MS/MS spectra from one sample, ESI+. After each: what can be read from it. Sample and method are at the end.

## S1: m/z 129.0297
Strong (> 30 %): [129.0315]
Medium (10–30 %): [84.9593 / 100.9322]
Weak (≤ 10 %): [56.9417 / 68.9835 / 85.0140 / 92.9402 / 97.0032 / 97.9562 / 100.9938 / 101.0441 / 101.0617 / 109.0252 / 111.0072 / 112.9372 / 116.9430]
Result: Likely inorganic or metal-containing ion. tR 6.5 min.

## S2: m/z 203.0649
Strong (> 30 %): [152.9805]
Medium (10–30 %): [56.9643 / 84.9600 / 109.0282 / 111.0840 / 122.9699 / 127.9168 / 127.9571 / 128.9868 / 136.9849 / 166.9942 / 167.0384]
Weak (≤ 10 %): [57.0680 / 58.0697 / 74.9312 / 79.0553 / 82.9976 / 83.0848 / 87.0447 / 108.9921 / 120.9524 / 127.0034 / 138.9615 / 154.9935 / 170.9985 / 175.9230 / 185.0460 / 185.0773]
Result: Likely calcium adduct ion: CaC5H15N4S+. tR 6.5 min.

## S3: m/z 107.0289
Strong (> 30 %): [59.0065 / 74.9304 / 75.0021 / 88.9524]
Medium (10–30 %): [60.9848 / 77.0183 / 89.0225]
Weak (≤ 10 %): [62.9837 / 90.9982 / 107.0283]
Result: Mass differences fit CH2O to 77.0183, CH4O to 75.0021. No formula scored well. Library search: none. tR 6.6 min.

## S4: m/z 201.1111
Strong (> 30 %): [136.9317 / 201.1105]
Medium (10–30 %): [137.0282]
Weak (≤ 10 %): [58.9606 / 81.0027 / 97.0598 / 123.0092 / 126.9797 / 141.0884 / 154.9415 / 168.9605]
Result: Likely inorganic or metal-containing ion. This scan alone may not settle the call. tR 6.6 min.

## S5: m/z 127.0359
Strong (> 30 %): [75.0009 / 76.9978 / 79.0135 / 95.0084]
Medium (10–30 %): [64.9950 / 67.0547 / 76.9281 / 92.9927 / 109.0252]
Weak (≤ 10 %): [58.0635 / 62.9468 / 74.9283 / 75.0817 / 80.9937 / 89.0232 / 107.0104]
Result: Likely magnesium adduct ion: MgC3H7N2O2+. tR 6.6 min.

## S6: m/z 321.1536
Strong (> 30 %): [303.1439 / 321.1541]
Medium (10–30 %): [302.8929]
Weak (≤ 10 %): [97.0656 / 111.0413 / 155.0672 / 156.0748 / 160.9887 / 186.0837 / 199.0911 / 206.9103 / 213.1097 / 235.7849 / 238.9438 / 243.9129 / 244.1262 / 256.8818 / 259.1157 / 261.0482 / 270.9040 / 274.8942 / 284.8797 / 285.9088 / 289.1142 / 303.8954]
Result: Candidate ion formulas, none certain: C18H25O3S+ (27% of fragment height). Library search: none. tR 6.6 min.

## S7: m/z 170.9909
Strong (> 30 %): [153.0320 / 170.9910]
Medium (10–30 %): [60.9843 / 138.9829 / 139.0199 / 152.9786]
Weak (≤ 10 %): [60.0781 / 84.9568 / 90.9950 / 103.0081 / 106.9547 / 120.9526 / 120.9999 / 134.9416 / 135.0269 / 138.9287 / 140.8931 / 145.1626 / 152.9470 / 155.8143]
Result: Likely calcium adduct ion: CaC4H7N2OS+. tR 6.7 min.

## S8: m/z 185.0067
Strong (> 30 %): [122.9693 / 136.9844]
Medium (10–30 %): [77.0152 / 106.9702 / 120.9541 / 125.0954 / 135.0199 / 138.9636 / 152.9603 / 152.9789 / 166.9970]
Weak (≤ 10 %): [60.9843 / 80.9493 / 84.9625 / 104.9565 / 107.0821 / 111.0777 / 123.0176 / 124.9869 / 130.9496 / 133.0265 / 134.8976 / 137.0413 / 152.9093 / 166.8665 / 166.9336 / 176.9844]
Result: Likely inorganic or metal-containing ion. tR 6.7 min.

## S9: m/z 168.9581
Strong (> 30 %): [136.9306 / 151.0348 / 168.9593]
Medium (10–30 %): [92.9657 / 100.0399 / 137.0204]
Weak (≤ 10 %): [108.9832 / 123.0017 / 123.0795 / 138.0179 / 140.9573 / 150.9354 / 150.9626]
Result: Likely inorganic or metal-containing ion. This scan alone may not settle the call. tR 6.7 min.

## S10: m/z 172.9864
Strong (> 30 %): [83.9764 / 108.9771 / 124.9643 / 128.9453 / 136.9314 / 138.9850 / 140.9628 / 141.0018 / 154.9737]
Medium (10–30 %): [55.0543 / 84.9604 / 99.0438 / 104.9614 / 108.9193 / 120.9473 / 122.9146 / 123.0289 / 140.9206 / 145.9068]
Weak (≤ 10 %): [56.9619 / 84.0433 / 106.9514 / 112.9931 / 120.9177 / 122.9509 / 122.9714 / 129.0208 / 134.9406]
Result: Likely inorganic or metal-containing ion. tR 6.8 min.

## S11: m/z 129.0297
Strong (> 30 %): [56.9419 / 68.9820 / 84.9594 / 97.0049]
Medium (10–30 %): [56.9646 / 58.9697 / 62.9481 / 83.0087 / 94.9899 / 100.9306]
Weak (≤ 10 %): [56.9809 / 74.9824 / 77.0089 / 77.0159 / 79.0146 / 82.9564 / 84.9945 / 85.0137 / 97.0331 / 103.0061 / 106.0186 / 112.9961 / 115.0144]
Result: Likely inorganic or metal-containing ion. This scan alone may not settle the call. tR 6.8 min.

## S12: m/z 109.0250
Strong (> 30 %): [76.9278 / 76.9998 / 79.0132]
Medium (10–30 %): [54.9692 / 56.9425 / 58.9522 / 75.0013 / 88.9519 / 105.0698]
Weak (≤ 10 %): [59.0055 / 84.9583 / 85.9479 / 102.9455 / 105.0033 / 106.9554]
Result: Mass differences fit CH2O to 79.0132. No formula scored well. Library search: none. tR 6.9 min.

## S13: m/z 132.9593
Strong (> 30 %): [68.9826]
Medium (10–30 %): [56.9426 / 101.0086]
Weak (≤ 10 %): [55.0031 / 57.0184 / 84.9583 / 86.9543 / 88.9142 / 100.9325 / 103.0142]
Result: Likely inorganic or metal-containing ion. tR 6.9 min.

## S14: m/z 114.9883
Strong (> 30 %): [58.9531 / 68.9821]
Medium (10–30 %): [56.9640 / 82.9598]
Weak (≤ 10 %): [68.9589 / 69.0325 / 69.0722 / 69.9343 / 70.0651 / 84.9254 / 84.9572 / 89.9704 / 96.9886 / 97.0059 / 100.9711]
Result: Likely inorganic or metal-containing ion. tR 6.9 min.

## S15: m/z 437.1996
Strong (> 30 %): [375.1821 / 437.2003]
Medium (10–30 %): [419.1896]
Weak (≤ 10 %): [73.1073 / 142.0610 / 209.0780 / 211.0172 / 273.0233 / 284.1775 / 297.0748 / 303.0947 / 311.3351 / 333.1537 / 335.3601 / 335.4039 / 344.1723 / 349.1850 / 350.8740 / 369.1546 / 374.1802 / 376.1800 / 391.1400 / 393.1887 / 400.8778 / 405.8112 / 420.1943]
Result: Best ion formula, uncertain: C27H25N4O2+. tR 7.0 min.

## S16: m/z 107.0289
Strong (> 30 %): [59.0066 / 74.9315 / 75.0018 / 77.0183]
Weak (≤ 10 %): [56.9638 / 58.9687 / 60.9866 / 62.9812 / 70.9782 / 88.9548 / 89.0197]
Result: Mass differences fit CH2O to 77.0183, CH4O to 75.0018. No formula scored well. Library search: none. tR 7.1 min.

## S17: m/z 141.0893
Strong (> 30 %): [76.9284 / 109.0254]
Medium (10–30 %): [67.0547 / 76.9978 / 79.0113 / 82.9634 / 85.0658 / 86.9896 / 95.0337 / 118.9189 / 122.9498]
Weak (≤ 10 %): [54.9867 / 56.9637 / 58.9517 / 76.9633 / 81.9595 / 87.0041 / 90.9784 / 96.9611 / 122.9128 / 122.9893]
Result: No formula scored well. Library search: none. tR 7.2 min.

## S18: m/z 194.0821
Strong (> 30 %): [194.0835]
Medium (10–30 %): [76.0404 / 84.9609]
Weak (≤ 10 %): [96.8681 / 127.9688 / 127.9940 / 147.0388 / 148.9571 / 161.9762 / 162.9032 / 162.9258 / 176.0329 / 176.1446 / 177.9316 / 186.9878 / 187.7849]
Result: Ion C10H12NO3+, likely [M+H]+ of C10H11NO3; structure open. tR 7.2 min.

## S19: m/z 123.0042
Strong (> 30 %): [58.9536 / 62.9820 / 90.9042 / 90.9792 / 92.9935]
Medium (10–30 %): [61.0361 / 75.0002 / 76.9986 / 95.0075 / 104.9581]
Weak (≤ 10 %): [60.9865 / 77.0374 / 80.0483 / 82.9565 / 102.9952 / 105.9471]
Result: Mass differences fit CH2O to 92.9935, CH2O2 to 76.9986, CH4S to 75.0002, C2H4O2 to 62.9820. No formula scored well. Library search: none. tR 7.2 min.

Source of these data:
Species: Mus musculus
Mass spectrometer: 6545 Q-TOF LC/MS
Sample: material: bronchoalveolar lavage fluid; treatment: IL-10 engineered extracellular vesicles; extract: chloroform-methanol-water (1:3:1); health: ARDS (acute respiratory distress syndrome); latitude and longitude as deposited: 40.00 N, 83.02 W
Study: Untargeted metabolomics of mice BALF (treatment of ARDS with EVs)
Repository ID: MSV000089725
